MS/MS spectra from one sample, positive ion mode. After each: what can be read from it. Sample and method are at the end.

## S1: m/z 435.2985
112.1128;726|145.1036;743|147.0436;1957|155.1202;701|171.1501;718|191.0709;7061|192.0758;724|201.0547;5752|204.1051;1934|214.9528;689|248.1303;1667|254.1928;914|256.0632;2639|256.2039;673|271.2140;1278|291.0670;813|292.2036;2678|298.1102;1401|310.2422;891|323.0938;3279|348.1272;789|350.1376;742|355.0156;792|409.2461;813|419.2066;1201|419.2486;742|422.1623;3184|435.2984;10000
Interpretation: Low-mass fragments fit 112.1128 C7H14N+. Elutes at 40 s.

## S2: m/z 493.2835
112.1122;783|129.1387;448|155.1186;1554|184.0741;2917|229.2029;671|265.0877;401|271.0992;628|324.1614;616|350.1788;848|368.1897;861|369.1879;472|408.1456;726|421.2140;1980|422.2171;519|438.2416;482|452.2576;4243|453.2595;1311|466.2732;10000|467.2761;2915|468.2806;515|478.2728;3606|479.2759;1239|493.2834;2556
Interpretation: Ion formula probably C28H37N4O4+. The call may need more than this one scan. Elutes at 41 s.
Fragment ions: 112.1122: C7H14N+ | 129.1387: C7H17N2+ | 155.1186: C8H15N2O+ | 229.2029: C11H25N4O+ | 265.0877: C17H13O3+ | 324.1614: C20H22NO3+ loss of C8H15N3O | 369.1879: C26H25O2+ loss of C2H12N4O2 | 421.2140: C25H29N2O4+ loss of C3H8N2 | 438.2416: C25H32N3O4+ loss of C3H5N | 452.2576: C26H34N3O4+ loss of C2H3N | 466.2732: C27H36N3O4+ loss of HCN | 493.2834: precursor

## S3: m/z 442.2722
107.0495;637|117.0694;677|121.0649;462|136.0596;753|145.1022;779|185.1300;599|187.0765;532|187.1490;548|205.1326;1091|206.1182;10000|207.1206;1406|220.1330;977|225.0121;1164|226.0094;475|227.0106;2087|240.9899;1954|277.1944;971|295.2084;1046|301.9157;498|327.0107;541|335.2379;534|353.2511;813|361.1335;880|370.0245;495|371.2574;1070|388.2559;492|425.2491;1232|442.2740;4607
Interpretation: Ion formula probably C25H36N3O4+. Elutes at 42 s.
Fragment ions: 107.0495: C7H7O+ | 117.0694: C9H9+ | 121.0649: C8H9O+ | 145.1022: C11H13+ | 185.1300: C9H17N2O2+ | 187.0765: C12H11O2+ | 187.1490: C14H19+ | 206.1182: C12H16NO2+ | 220.1330: C13H18NO2+ | 277.1944: C21H25+ loss of C4H11N3O4 | 295.2084: C21H27O+ loss of C4H9N3O3 | 335.2379: C24H31O+ loss of CH5N3O3 | 353.2511: C24H33O2+ loss of CH3N3O2 | 442.2740: precursor

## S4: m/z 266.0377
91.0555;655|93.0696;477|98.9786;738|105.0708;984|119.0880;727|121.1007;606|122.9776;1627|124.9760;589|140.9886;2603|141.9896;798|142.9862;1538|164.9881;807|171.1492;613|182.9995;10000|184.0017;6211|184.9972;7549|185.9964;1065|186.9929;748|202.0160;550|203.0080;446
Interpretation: Not annotated. Elutes at 42 s.

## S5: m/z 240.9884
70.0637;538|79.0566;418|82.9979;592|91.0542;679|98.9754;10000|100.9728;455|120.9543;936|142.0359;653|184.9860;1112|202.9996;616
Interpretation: Reads as inorganic or metal-containing ion. This scan alone may not settle the call. Elutes at 42 s.

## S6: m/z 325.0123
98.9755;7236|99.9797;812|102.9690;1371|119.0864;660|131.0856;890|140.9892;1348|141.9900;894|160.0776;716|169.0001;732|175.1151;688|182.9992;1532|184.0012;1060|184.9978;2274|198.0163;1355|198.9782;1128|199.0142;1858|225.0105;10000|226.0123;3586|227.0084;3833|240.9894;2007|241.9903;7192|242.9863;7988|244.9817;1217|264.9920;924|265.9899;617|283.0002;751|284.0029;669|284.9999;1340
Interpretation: Low-mass fragments fit 119.0864 C9H11+. The spectrum may be mixed. Elutes at 42 s.

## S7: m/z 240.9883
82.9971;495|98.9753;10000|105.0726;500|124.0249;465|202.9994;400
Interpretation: Reads as inorganic or metal-containing ion. Elutes at 44 s.

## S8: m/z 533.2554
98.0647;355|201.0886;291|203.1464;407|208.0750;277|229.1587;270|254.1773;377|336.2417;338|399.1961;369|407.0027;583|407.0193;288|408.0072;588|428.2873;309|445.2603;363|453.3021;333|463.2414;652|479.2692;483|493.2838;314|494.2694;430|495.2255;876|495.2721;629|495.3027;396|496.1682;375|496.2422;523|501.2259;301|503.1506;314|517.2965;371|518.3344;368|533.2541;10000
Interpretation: Ion formula probably C28H38KN4O4+. Another ion of the same compound would help confirm this. Elutes at 44 s.

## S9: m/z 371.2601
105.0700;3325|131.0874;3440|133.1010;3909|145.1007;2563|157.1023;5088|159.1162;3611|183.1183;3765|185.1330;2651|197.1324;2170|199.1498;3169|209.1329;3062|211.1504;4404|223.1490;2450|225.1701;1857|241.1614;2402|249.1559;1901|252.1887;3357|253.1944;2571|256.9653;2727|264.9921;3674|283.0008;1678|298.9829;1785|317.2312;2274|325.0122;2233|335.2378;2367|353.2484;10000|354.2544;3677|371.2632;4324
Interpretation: Likely formula C24H38O5 ([M+H-2H2O]+, ion C24H35O3+). Likely class: Steroids and steroid derivatives. Elutes at 44 s.
Fragment ions: 105.0700: C8H9+ | 133.1010: C10H13+ | 145.1007: C11H13+ | 157.1023: C12H13+ | 183.1183: C14H15+ loss of C10H20O3 | 185.1330: C14H17+ loss of C10H18O3 | 197.1324: C15H17+ loss of C9H18O3 | 199.1498: C15H19+ loss of C9H16O3 | 209.1329: C16H17+ loss of C8H18O3 | 223.1490: C17H19+ loss of C7H16O3 | 252.1887: C19H24+• | 253.1944: C19H25+ loss of C5H10O3 | 335.2378: C24H31O+ loss of 2 H2O | 353.2484: C24H33O2+ loss of H2O | 371.2632: precursor

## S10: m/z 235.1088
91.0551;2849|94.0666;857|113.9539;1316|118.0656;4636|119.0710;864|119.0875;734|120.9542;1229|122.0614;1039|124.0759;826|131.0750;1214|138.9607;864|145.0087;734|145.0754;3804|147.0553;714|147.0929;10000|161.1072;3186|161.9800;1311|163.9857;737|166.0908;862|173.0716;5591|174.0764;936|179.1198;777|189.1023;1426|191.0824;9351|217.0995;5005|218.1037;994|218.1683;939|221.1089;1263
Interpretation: Tentatively 4-(2-hydroxyethyl)-6,7-dimethyl-1H-quinoxaline-2,3-dione, Cc1cc2[nH]c(=O)c(=O)n(CCO)c2cc1C (C12H14N2O3, [M+H]+). Elutes at 44 s.
Fragment ions: 91.0551: C7H7+ loss of C5H8N2O3 | 118.0656: C8H8N+ loss of C4H7NO3 | 122.0614: C7H8NO+ loss of C5H7NO2 | 124.0759: C7H10NO+ loss of C5H5NO2 | 147.0553: C8H7N2O+ loss of C4H8O2 | 147.0929: C9H11N2+ loss of C3H4O3 | 161.1072: C10H13N2+ loss of C2H2O3 | 173.0716: C10H9N2O+ loss of C2H6O2 | 189.1023: C11H13N2O+ loss of CH2O2 | 191.0824: C10H11N2O2+ loss of C2H4O
Candidates for C12H14N2O3 [M+H]+, with the chance of each: 4-(2-hydroxyethyl)-6,7-dimethyl-1H-quinoxaline-2,3-dione, Cc1cc2[nH]c(=O)c(=O)n(CCO)c2cc1C (0.54) | something else (0.46)

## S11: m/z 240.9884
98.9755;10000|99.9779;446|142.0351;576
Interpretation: Reads as inorganic or metal-containing ion. Elutes at 46 s.

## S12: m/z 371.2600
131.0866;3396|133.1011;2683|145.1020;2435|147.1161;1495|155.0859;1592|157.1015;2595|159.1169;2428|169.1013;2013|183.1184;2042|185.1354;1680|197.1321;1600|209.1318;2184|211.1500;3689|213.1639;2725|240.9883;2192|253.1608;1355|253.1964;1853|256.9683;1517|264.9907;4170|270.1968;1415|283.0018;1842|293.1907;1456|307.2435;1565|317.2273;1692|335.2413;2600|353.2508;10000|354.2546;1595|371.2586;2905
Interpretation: Likely formula C24H38O5 ([M+H-2H2O]+, ion C24H35O3+). Elutes at 46 s.
Fragment ions: 131.0866: C10H11+ | 133.1011: C10H13+ | 145.1020: C11H13+ | 155.0859: C12H11+ | 157.1015: C12H13+ | 159.1169: C12H15+ | 169.1013: C13H13+ | 183.1184: C14H15+ loss of C10H20O3 | 197.1321: C15H17+ loss of C9H18O3 | 209.1318: C16H17+ loss of C8H18O3 | 211.1500: C16H19+ loss of C8H16O3 | 213.1639: C16H21+ loss of C8H14O3 | 253.1608: C18H21O+ loss of C6H14O2 | 253.1964: C19H25+ loss of C5H10O3 | 293.1907: C21H25O+ loss of C3H10O2 | 307.2435: C23H31+ loss of CH2O2 + H2O | 317.2273: C24H29+ loss of 3 H2O | 353.2508: C24H33O2+ loss of H2O | 371.2586: precursor

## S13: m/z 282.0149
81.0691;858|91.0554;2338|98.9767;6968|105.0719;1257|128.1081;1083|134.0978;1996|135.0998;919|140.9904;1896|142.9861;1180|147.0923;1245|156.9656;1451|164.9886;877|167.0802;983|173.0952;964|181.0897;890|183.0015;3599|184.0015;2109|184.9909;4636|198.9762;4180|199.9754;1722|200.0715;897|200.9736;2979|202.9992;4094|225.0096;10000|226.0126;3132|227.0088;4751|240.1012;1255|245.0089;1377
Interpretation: No annotation. Elutes at 46 s.

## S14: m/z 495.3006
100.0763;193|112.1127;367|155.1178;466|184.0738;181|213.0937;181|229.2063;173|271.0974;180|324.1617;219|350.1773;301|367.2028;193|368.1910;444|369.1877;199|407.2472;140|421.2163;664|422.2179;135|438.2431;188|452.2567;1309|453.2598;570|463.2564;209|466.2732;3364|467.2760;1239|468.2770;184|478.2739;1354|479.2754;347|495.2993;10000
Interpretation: Likely formula C28H38N4O4 ([M+H]+, ion C28H39N4O4+). Likely class: Macrolactams. Elutes at 47 s.
Fragment ions: 100.0763: C5H10NO+ | 112.1127: C7H14N+ | 155.1178: C8H15N2O+ | 324.1617: C20H22NO3+ loss of C8H17N3O | 350.1773: C22H24NO3+ loss of C6H15N3O | 367.2028: C22H27N2O3+ loss of C6H12N2O | 368.1910: C25H24N2O+• | 369.1877: C26H25O2+ loss of C2H14N4O2 | 407.2472: C24H31N4O2+ loss of C4H8O2 | 421.2163: C25H29N2O4+ loss of C3H10N2 | 452.2567: C26H34N3O4+ loss of C2H5N | 466.2732: C27H36N3O4+ loss of CH3N | 478.2739: C28H36N3O4+ loss of NH3 | 495.2993: precursor
Candidates for C28H38N4O4 [M+H]+, with the chance of each: O=C1CC2NCCCNCCCCN(CCCN1)C(=O)CCc1ccc(O)c(c1)Oc1ccc2cc1 (in silico) (0.17) | something else (0.83)

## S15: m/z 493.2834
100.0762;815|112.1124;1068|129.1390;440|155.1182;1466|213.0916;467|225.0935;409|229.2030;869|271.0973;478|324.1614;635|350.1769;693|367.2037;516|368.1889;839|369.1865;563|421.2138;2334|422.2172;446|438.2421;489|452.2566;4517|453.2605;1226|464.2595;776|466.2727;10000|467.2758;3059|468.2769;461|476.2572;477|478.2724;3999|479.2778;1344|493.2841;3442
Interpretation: Ion formula probably C28H37N4O4+. The call may need more than this one scan. Elutes at 47 s.
Fragment ions: 100.0762: C5H10NO+ | 112.1124: C7H14N+ | 129.1390: C7H17N2+ | 155.1182: C8H15N2O+ | 213.0916: C14H13O2+ | 229.2030: C11H25N4O+ | 324.1614: C20H22NO3+ loss of C8H15N3O | 350.1769: C22H24NO3+ loss of C6H13N3O | 367.2037: C22H27N2O3+ loss of C6H10N2O | 369.1865: C26H25O2+ loss of C2H12N4O2 | 421.2138: C25H29N2O4+ loss of C3H8N2 | 438.2421: C25H32N3O4+ loss of C3H5N | 452.2566: C26H34N3O4+ loss of C2H3N | 466.2727: C27H36N3O4+ loss of HCN | 476.2572: C28H34N3O4+ loss of NH3 | 493.2841: precursor

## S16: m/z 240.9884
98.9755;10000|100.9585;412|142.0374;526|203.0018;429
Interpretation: Reads as inorganic or metal-containing ion. Elutes at 47 s.

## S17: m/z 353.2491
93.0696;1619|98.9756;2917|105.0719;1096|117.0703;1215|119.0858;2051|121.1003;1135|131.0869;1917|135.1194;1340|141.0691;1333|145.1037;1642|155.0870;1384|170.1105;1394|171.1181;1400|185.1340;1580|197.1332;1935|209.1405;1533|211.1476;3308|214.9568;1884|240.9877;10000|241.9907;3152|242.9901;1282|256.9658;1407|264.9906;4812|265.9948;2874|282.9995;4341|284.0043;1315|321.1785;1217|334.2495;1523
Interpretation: The ion is C24H33O2+. Another ion of the same compound would help confirm this. Much of the strong signal is not assigned to this ion. Elutes at 47 s.

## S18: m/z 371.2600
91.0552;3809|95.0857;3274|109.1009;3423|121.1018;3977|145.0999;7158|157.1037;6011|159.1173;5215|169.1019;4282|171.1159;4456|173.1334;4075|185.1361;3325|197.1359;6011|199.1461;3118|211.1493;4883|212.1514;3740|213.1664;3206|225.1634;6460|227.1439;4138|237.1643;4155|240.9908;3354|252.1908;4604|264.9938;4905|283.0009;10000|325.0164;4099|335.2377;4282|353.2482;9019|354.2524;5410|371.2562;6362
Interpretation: Precursor loses H2O to 353.2482, 2 H2O to 335.2377. Low-mass fragments fit 173.1334 C13H17+, 169.1019 C13H13+, 159.1173 C12H15+, 121.1018 C9H13+, 109.1009 C8H13+, 95.0857 C7H11+, 91.0552 C7H7+. Commonly read as 91.0552 (benzyl or tropylium), though other structures fit. Elutes at 48 s.

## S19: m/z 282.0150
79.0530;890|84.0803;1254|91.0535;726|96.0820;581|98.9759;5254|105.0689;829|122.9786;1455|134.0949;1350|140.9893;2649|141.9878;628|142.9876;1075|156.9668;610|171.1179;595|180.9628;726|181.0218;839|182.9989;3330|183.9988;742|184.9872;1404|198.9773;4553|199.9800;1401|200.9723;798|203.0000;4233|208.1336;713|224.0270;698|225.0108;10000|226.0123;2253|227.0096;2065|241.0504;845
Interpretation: Not annotated. Elutes at 48 s.
